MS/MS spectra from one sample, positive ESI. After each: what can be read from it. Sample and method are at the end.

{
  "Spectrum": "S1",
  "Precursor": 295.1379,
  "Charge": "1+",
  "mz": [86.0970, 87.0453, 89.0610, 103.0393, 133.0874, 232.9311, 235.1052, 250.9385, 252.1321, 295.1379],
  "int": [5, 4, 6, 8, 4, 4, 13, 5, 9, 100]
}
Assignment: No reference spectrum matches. No formula scored well. Neutral losses: HNCO to 252.1321. By mass alone: 103.0393 C4H7O3+, 86.0970 C5H12N+. Often a marker: 86.0970 (leucine or isoleucine immonium); isomers are possible. It comes off at 1.5 min.

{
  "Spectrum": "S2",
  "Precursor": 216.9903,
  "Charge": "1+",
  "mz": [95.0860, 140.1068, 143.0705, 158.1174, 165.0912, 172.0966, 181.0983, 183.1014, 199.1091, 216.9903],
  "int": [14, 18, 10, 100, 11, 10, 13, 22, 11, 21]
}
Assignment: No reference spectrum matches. No formula scored well. It comes off at 1.2 min.

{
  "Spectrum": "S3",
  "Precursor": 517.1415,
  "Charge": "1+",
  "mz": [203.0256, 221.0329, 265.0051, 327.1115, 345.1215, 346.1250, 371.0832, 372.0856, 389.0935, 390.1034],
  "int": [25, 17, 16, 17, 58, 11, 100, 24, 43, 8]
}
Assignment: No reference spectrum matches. Formula candidates: C17H30N2O14P+, score 0.16. Neutral losses: C6H10O4 to 371.0832. It comes off at 1.1 min.

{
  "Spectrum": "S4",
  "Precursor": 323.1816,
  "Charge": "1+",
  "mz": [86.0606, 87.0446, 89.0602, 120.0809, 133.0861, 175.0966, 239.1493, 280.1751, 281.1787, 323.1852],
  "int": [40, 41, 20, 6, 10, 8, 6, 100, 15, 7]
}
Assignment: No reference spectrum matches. Formula candidates: C13H27N2O7+, score 0.16. By mass alone: 133.0861 C6H13O3+, 120.0809 C8H10N+, 89.0602 C4H9O2+, 87.0446 C4H7O2+, 86.0606 C4H8NO+. Often a marker: 89.0602 (polyethylene glycol unit); isomers are possible. It comes off at 1.6 min.

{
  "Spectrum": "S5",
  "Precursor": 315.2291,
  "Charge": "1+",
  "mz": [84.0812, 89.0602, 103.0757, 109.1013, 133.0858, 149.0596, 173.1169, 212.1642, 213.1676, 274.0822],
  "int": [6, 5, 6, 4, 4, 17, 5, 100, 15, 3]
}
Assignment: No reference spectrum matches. No formula scored well. By mass alone: 103.0757 C5H11O2+, 84.0812 C5H10N+. It comes off at 2.1 min.

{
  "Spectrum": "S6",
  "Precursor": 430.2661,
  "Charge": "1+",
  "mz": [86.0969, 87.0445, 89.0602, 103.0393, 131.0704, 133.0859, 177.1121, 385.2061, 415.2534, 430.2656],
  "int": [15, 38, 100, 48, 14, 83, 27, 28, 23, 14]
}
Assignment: Likely formula C18H36O10 ([M+NH4]+, ion C18H40NO10+). Confidence 0.81. It comes off at 2.1 min.
Fragment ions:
- 87.0445 C4H7O2+
- 89.0602 C4H9O2+
- 103.0393 C4H7O3+
- 131.0704 C6H11O3+
- 133.0859 C6H13O3+
- 177.1121 C8H17O4+
- 385.2061 C16H33O10+
- 430.2656 C18H40NO10+ (precursor)

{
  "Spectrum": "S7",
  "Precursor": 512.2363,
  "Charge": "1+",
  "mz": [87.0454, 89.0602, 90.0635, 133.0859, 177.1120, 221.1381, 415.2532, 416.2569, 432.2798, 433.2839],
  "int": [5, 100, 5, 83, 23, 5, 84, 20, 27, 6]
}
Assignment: Likely O=S(=O)(O)OCCOCCOCCOCCOCCOCCOCCOCCOCCO (C18H38O13S, [M+NH4]+). Likely class: Organic sulfuric acids and derivatives. Confidence 0.71. It comes off at 2.1 min.
Fragment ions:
- 89.0602 C4H9O2+
- 133.0859 C6H13O3+
- 177.1120 C8H17O4+
- 221.1381 C10H21O5+
- 415.2532 C18H39O10+
Chance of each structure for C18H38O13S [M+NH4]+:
- O=S(=O)(O)OCCOCCOCCOCCOCCOCCOCCOCCOCCO (71%)
- other (29%)

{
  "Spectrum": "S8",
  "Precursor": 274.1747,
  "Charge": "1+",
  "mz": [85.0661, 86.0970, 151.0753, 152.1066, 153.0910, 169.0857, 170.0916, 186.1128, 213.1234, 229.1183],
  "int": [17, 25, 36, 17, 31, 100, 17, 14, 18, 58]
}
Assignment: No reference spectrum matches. No formula scored well. Neutral losses: C2H7N to 229.1183. By mass alone: 86.0970 C5H12N+. Often a marker: 86.0970 (leucine or isoleucine immonium); isomers are possible. It comes off at 1.1 min.

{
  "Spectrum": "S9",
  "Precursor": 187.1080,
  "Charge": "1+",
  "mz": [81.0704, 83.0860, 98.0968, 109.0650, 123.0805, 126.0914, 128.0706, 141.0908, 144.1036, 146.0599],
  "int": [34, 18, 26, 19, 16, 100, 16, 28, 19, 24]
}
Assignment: Likely formula C8H14N2O3 ([M+H]+, ion C8H15N2O3+). Confidence 0.79. It comes off at 1.1 min.
Fragment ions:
- 81.0704 C6H9+
- 83.0860 C6H11+
- 98.0968 C6H12N+
- 109.0650 C7H9O+
- 126.0914 C7H12NO+
- 128.0706 C6H10NO2+

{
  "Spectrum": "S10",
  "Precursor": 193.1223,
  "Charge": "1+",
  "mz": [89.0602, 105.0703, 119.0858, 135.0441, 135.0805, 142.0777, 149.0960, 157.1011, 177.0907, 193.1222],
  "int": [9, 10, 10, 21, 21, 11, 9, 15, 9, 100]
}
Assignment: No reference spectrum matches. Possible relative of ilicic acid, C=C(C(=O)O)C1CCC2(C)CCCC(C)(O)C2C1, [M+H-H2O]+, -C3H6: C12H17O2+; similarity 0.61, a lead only. No formula scored well. Neutral losses: 2 H2O to 157.1011. By mass alone: 149.0960 C10H13O+, 135.0805 C9H11O+, 119.0858 C9H11+, 105.0703 C8H9+, 89.0602 C4H9O2+. Often a marker: 89.0602 (polyethylene glycol unit); isomers are possible. It comes off at 2.2 min.

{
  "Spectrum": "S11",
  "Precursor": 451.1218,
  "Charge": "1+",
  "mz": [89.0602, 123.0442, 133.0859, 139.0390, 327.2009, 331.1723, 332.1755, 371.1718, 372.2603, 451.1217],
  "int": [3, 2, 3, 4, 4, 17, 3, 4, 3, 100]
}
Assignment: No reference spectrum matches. No formula scored well. By mass alone: 139.0390 C7H7O3+, 133.0859 C6H13O3+, 123.0442 C7H7O2+, 89.0602 C4H9O2+. Often a marker: 133.0859 (polyethylene glycol unit), 89.0602 (polyethylene glycol unit); isomers are possible. It comes off at 1.8 min.

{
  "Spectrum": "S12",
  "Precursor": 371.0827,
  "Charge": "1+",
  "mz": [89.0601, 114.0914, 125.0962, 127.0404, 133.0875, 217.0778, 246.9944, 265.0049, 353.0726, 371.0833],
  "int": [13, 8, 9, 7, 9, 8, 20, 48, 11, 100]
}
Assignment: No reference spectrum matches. Formula candidates: C13H15N4O9+, score 0.70. The first would be C13H14N4O9 as [M+H]+. Assuming C13H15N4O9+: fragment formulas: 353.0726 C13H13N4O8+, 265.0049 C5H5N4O9+, 246.9944 C5H3N4O8+, 89.0601 C4H9O2+. Neutral losses: H2O to 353.0726. It comes off at 1.2 min.

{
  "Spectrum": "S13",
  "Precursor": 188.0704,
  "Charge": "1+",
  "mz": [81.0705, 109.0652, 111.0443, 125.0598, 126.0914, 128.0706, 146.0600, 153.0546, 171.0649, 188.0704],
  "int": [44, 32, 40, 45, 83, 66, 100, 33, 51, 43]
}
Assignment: Composition C11H10NO2+; not identified further. It comes off at 1.1 min.

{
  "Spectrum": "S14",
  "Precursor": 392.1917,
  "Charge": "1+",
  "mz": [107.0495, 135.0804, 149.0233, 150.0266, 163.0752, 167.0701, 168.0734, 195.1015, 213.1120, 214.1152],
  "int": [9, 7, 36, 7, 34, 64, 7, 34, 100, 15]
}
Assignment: Tentatively Dihydrosyringin, COc1cc(CCCO)cc(OC)c1OC1OC(CO)C(O)C(O)C1O or a related isomer (C17H26O9, [M+NH4]+). Likely class: Organooxygen compounds. Confidence 0.62. It comes off at 1.9 min.
Fragment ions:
- 107.0495 C7H7O+
- 135.0804 C9H11O+
- 149.0233 C8H5O3+
- 163.0752 C10H11O2+
- 167.0701 C9H11O3+
- 195.1015 C11H15O3+
- 213.1120 C11H17O4+
Chance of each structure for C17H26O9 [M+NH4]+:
- Dihydrosyringin, COc1cc(CCCO)cc(OC)c1OC1OC(CO)C(O)C(O)C1O (62%)
- other (38%)

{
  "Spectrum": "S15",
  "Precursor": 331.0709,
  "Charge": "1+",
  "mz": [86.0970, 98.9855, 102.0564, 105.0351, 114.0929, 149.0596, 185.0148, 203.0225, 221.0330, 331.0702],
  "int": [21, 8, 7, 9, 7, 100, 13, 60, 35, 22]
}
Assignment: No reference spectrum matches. No formula scored well. Neutral losses: C6H10O4 to 185.0148. By mass alone: 86.0970 C5H12N+. Often a marker: 86.0970 (leucine or isoleucine immonium); isomers are possible. It comes off at 1.1 min.

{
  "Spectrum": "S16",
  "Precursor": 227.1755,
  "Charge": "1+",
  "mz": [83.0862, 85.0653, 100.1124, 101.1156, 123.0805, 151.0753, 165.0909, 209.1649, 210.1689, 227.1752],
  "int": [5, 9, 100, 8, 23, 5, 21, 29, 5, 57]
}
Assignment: Likely formula C12H22N2O2 ([M+H]+, ion C12H23N2O2+). Confidence 0.78. It comes off at 1.5 min.
Fragment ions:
- 83.0862 C6H11+
- 85.0653 C5H9O+
- 100.1124 C6H14N+
- 123.0805 C8H11O+
- 209.1649 C12H21N2O+
- 227.1752 C12H23N2O2+ (precursor)
Chance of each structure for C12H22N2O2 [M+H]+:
- 1,8-diazacyclotetradecane-2,7-dione, O=C1CCCCC(=O)NCCCCCCN1 (36%)
- other (64%)

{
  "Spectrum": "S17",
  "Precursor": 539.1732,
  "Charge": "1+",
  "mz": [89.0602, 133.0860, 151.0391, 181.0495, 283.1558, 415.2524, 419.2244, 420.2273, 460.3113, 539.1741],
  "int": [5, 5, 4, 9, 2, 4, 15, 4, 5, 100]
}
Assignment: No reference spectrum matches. No formula scored well. By mass alone: 133.0860 C6H13O3+, 89.0602 C4H9O2+. Often a marker: 133.0860 (polyethylene glycol unit), 89.0602 (polyethylene glycol unit); isomers are possible. It comes off at 2.1 min.

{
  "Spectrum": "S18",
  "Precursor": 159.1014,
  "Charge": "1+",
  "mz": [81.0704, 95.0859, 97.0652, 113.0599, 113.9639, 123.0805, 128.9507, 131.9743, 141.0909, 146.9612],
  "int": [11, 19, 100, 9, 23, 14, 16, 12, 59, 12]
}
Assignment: Likely formula C8H14O3 ([M+H]+, ion C8H15O3+). Confidence 0.87. It comes off at 1.0 min.
Fragment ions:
- 81.0704 C6H9+
- 95.0859 C7H11+
- 97.0652 C6H9O+
- 113.0599 C6H9O2+
- 123.0805 C8H11O+
- 141.0909 C8H13O2+

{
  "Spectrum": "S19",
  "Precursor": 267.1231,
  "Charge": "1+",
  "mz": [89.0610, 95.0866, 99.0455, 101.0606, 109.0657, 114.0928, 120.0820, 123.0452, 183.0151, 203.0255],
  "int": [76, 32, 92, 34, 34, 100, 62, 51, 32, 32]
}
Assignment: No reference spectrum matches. No formula scored well. It comes off at 1.3 min.

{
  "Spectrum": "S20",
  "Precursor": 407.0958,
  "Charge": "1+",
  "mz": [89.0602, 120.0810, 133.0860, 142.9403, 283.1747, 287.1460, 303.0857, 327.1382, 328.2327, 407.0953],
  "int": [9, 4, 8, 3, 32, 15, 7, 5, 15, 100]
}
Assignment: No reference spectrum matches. No formula scored well. By mass alone: 133.0860 C6H13O3+, 120.0810 C8H10N+, 89.0602 C4H9O2+. Often a marker: 133.0860 (polyethylene glycol unit), 89.0602 (polyethylene glycol unit); isomers are possible. It comes off at 1.5 min.

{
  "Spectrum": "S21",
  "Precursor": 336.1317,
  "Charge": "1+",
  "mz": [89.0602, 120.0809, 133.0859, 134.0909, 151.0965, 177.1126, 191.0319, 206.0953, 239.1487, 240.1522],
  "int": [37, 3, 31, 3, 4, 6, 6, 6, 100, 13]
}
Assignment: [M+NH4]+ of C10H22O9S; best candidate, uncertain: O=S(=O)(O)OCCOCCOCCOCCOCCO. Confidence 0.69. It comes off at 1.0 min.
Fragment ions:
- 89.0602 C4H9O2+
- 133.0859 C6H13O3+
- 177.1126 C8H17O4+
- 239.1487 C10H23O6+
Chance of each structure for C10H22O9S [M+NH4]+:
- O=S(=O)(O)OCCOCCOCCOCCOCCO (69%)
- other (31%)

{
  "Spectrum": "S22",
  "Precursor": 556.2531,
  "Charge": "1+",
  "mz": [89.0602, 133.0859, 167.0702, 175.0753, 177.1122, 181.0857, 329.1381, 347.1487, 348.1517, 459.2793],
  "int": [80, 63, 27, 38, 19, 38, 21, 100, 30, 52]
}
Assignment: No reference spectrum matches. No formula scored well. By mass alone: 133.0859 C6H13O3+, 89.0602 C4H9O2+. Often a marker: 133.0859 (polyethylene glycol unit), 89.0602 (polyethylene glycol unit); isomers are possible. It comes off at 2.1 min.

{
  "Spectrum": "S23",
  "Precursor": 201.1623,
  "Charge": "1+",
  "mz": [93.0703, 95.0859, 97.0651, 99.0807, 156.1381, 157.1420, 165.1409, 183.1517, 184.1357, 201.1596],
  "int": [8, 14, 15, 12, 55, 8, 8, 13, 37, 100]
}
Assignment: Likely formula C10H20N2O2 ([M+H]+, ion C10H21N2O2+). Confidence 0.71. It comes off at 2.1 min.
Fragment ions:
- 93.0703 C7H9+
- 95.0859 C7H11+
- 97.0651 C6H9O+
- 99.0807 C6H11O+
- 156.1381 C9H18NO+
- 201.1596 C10H21N2O2+ (precursor)

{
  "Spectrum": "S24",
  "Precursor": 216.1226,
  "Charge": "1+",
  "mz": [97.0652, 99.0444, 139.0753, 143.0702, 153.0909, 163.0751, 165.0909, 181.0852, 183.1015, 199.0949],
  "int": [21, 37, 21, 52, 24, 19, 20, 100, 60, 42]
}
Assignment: Likely formula C10H14O4 ([M+NH4]+, ion C10H18NO4+). Confidence 0.95. It comes off at 1.9 min.
Fragment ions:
- 97.0652 C6H9O+
- 99.0444 C5H7O2+
- 139.0753 C8H11O2+
- 143.0702 C7H11O3+
- 153.0909 C9H13O2+
- 163.0751 C10H11O2+
Chance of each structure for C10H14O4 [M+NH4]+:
- 1-(2-methyl-5-oxooxolan-2-yl)pentane-1,4-dione, CC(=O)CCC(=O)C1(C)CCC(=O)O1 (15%)
- 5-methyl-5-[(5-oxooxolan-2-yl)methyl]oxolan-2-one, CC1(CC2CCC(=O)O2)CCC(=O)O1 (3%)
- other (82%)

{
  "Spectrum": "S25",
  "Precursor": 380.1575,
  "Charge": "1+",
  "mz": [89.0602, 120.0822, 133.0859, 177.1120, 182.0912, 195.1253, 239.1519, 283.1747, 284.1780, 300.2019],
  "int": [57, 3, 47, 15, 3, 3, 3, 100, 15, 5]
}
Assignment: [M+NH4]+ of C12H26O10S; best candidate, uncertain: O=S(=O)(O)OCCOCCOCCOCCOCCOCCO. Likely class: Organic sulfuric acids and derivatives. Confidence 0.63. It comes off at 1.5 min.
Fragment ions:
- 89.0602 C4H9O2+
- 133.0859 C6H13O3+
- 177.1120 C8H17O4+
- 283.1747 C12H27O7+
Chance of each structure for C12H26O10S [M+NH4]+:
- O=S(=O)(O)OCCOCCOCCOCCOCCOCCO (63%)
- other (37%)

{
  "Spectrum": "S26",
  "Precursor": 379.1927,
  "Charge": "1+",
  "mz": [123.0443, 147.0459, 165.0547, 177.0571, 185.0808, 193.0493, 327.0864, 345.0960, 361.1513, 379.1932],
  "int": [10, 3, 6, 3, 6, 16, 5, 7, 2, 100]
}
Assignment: Best ion formula, uncertain: C15H32NaO9+. This ion alone may not settle the call. It comes off at 1.9 min.

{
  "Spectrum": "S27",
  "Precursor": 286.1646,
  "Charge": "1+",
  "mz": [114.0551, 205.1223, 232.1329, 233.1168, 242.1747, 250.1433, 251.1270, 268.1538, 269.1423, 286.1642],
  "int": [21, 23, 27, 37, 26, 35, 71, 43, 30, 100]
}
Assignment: Composition C14H24NO5+; not identified further. Confidence 0.99. It comes off at 2.0 min.
Fragment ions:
- 114.0551 C5H8NO2+
- 205.1223 C13H17O2+
- 232.1329 C14H18NO2+
- 233.1168 C14H17O3+
- 242.1747 C13H24NO3+
- 250.1433 C14H20NO3+
- 268.1538 C14H22NO4+
- 286.1642 C14H24NO5+ (precursor)

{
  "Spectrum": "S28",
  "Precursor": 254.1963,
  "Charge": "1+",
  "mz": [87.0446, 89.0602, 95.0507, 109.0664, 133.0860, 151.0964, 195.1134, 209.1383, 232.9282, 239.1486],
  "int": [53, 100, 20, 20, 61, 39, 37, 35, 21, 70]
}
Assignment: Best ion formula, uncertain: C11H28NO5+. It comes off at 1.6 min.

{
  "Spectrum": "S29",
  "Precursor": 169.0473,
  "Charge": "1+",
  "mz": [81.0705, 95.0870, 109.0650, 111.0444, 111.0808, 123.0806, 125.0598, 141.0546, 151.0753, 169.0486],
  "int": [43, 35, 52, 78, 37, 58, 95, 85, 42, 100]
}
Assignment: Best ion formula, uncertain: C6H10NaO4+. The call may need more than this one scan. It comes off at 1.0 min.

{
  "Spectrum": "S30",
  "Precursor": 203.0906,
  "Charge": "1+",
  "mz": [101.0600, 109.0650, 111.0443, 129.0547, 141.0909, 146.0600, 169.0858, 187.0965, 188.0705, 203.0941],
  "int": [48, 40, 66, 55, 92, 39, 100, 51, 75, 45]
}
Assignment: Composition C9H15O5+; not identified further. Confidence 0.98. It comes off at 1.1 min.
Fragment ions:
- 101.0600 C5H9O2+
- 109.0650 C7H9O+
- 111.0443 C6H7O2+
- 129.0547 C6H9O3+
- 141.0909 C8H13O2+
- 203.0941 C9H15O5+ (precursor)

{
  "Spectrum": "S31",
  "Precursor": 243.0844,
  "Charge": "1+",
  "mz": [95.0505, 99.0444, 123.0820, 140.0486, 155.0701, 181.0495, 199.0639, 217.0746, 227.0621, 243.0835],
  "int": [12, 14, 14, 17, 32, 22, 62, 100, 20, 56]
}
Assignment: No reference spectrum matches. No formula scored well. By mass alone: 99.0444 C5H7O2+. It comes off at 1.2 min.

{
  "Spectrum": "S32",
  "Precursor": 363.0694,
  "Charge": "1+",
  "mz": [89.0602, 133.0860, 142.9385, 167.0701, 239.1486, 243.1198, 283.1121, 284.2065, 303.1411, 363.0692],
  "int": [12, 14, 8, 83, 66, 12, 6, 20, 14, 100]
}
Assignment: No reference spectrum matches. No formula scored well. By mass alone: 133.0860 C6H13O3+, 89.0602 C4H9O2+. Often a marker: 133.0860 (polyethylene glycol unit); isomers are possible. It comes off at 1.0 min.

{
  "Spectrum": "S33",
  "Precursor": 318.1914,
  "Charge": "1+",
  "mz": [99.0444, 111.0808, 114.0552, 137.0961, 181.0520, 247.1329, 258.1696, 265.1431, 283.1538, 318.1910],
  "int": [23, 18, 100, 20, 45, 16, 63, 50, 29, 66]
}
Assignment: Best ion formula, uncertain: C15H28NO6+. This ion alone may not settle the call. Confidence 0.61. It comes off at 2.2 min.
Fragment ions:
- 99.0444 C5H7O2+
- 111.0808 C7H11O+
- 137.0961 C9H13O+
- 247.1329 C15H19O3+
- 258.1696 C13H24NO4+
- 265.1431 C15H21O4+
- 283.1538 C15H23O5+
- 318.1910 C15H28NO6+ (precursor)

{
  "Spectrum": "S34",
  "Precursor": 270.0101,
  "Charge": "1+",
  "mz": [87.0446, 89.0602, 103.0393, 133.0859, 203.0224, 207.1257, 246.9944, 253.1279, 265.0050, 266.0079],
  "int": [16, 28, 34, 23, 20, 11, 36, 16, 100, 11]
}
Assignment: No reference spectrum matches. No formula scored well. It comes off at 1.1 min.

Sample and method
Study organism: Bike
Instrument: Q Exactive
Preparation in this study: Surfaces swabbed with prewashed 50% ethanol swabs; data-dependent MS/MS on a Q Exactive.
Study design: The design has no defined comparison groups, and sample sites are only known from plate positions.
This injection: extract: 50% ethanol swab; material: swab of bike, helmet or lock surface; setting: bike and helmet surfaces
Data set: Wide MS Course Human Habitat Group 1
Repository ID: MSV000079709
